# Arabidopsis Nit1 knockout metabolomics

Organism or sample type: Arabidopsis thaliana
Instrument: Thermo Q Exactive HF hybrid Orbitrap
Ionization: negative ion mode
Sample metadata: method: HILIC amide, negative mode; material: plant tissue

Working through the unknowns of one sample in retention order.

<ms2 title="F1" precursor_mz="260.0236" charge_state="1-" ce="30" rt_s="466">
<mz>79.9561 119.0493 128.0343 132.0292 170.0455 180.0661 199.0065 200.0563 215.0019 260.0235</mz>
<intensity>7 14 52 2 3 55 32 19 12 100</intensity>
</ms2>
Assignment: Tentatively tyrosine O-sulfate, NC(Cc1ccc(OS(=O)(=O)O)cc1)C(=O)O (C9H11NO6S, [M-H]-). Class: Carboxylic acids and derivatives. Estimated probability 0.64.
Annotated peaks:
- 119.0493 C8H7O-
- 128.0343 C5H6NO3-
- 132.0292 C4H6NO4-
- 170.0455 C7H8NO4- (C2H2O2S lost)
- 180.0661 C9H10NO3- (SO3 lost)
- 199.0065 C8H7O4S- (CH3NO2 lost)
- 200.0563 C8H10NO5- (COS lost)
- 215.0019 C8H7O5S- (CH3NO lost)
- 260.0235 C9H10NO6S- precursor
Ranked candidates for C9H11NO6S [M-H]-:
- tyrosine O-sulfate, NC(Cc1ccc(OS(=O)(=O)O)cc1)C(=O)O, p=0.64
- something else, p=0.36

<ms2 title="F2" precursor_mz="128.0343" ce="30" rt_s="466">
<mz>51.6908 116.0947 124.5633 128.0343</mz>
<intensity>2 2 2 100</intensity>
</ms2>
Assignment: Composition C5H6NO3-; not identified further. This scan alone may not settle the call.

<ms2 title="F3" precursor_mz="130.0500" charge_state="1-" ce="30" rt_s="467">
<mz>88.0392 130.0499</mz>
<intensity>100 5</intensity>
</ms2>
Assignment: Composition C5H8NO3-; not identified further. Class: Carboxylic acids and derivatives. This scan alone may not settle the call. Estimated probability 0.97.
Annotated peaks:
- 88.0392 C3H6NO2- (C2H2O lost)
- 130.0499 C5H8NO3- precursor

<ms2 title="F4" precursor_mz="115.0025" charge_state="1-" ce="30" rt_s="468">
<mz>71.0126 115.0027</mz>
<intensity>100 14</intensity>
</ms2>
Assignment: Likely formula C4H4O4 ([M-H]-, ion C4H3O4-). This scan alone may not settle the call. Estimated probability 0.85.
Annotated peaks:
- 71.0126 C3H3O2- (CO2 lost)
- 115.0027 C4H3O4- precursor
Ranked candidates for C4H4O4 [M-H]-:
- Fumaric acid, O=C(O)C=CC(=O)O, p=0.33
- 3-hydroxy-4-oxobut-2-enoic acid, O=CC(O)=CC(=O)O, p=0.03
- 2-methyl-3-oxooxirane-2-carboxylic acid, CC1(C(=O)O)OC1=O, p=0.03
- something else, p=0.61

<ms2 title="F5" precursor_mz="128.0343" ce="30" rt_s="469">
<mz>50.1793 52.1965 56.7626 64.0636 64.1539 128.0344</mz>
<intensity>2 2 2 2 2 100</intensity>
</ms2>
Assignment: Composition C5H6NO3-; not identified further. This scan alone may not settle the call.

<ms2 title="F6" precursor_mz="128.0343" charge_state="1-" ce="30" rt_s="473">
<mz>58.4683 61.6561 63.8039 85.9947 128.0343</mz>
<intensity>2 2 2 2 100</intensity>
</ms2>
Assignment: Best ion formula, uncertain: C5H6NO3-. This scan alone may not settle the call.

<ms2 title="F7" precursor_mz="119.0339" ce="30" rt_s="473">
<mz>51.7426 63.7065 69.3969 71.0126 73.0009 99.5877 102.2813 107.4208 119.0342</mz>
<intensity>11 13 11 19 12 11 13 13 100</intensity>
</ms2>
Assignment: Best ion formula, uncertain: C4H7O4-. This scan alone may not settle the call.

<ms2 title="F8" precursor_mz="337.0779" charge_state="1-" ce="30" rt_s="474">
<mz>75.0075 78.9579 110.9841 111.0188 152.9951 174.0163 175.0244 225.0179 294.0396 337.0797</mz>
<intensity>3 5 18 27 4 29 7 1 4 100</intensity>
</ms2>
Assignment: Neutral losses: C6H10O5 to 175.0244. By mass alone: 75.0075 C2H3O3-. Formula candidates: C11H18N2O8P-, score 0.15.

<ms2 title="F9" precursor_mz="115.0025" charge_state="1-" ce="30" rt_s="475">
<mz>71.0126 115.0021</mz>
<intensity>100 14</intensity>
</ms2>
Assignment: Likely formula C4H4O4 ([M-H]-, ion C4H3O4-). This scan alone may not settle the call. Estimated probability 0.71.
Annotated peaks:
- 71.0126 C3H3O2- (CO2 lost)
- 115.0021 C4H3O4- precursor
Ranked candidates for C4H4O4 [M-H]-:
- Fumaric acid, O=C(O)C=CC(=O)O, p=0.32
- 2-oxooxetane-3-carboxylic acid, O=C(O)C1COC1=O, p=0.05
- 3-hydroxy-4-oxobut-2-enoic acid, O=CC(O)=CC(=O)O, p=0.03
- something else, p=0.60

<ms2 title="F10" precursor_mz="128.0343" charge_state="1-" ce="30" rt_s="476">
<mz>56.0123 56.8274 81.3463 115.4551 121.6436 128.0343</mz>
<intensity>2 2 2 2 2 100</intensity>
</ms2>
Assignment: Best ion formula, uncertain: C5H6NO3-. This scan alone may not settle the call.

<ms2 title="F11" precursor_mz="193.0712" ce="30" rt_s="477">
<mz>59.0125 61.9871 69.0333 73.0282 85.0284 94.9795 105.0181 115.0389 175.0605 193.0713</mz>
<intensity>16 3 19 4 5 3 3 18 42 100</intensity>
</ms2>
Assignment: Best ion formula, uncertain: C7H13O6-. Estimated probability 0.70.
Annotated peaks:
- 59.0125 C2H3O2-
- 69.0333 C4H5O-
- 73.0282 C3H5O2-
- 85.0284 C4H5O2-
- 105.0181 C3H5O4- (C4H8O2 lost)
- 115.0389 C5H7O3- (C2H6O3 lost)
- 175.0605 C7H11O5- (H2O lost)
- 193.0713 C7H13O6- precursor
Ranked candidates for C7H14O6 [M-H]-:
- 2,4,6,7-tetrahydroxyheptanoic acid, O=C(O)C(O)CC(O)CC(O)CO, p=0.28
- 3,5,6,7-tetrahydroxyheptanoic acid, O=C(O)CC(O)CC(O)C(O)CO, p=0.09
- 4,5,6,7-tetrahydroxyheptanoic acid, O=C(O)CCC(O)C(O)C(O)CO, p=0.08
- 2,5,6,7-tetrahydroxyheptanoic acid, O=C(O)C(O)CCC(O)C(O)CO, p=0.06
- 2,3,4,6-tetrahydroxy-5-methylhexanoic acid, CC(CO)C(O)C(O)C(O)C(=O)O, p=0.03
- something else, p=0.46

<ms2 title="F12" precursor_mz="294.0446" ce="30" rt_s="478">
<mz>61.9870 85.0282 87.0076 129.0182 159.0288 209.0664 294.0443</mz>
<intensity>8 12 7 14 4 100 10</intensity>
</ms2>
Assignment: Formula candidates: C13H12NO5S-, score 0.72. Top candidate: [M-H]- of C13H13NO5S. If C13H12NO5S-: fragment formulas: 159.0288 C6H7O5-, 129.0182 C5H5O4-, 87.0076 C3H3O3-, 85.0282 C4H5O2-.

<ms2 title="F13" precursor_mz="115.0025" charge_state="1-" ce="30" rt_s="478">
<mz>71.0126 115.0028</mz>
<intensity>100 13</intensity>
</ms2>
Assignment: Likely formula C4H4O4 ([M-H]-, ion C4H3O4-). Estimated probability 0.77.
Annotated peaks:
- 71.0126 C3H3O2- (CO2 lost)
- 115.0028 C4H3O4- precursor
Ranked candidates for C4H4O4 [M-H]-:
- Fumaric acid, O=C(O)C=CC(=O)O, p=0.34
- something else, p=0.66

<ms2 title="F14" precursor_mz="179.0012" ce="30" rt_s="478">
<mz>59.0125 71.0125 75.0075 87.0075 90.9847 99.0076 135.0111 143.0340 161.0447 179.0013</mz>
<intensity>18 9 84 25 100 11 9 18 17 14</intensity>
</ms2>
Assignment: Formula candidates: C5H7O5S-, score 0.91. Top candidate: [M-H]- of C5H8O5S. If C5H7O5S-: assigned ions: 135.0111 C4H7O3S-, 99.0076 C4H3O3-, 90.9847 C2H3O2S-, 87.0075 C3H3O3-, 75.0075 C2H3O3-, 71.0125 C3H3O2-, 59.0125 C2H3O2-. The spectrum may be mixed.

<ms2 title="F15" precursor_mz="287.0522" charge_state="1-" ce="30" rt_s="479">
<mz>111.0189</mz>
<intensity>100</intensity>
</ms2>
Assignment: Best ion formula, uncertain: C10H11N2O8-. This scan alone may not settle the call. Estimated probability 0.80.
Annotated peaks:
- 111.0189 C4H3N2O2-
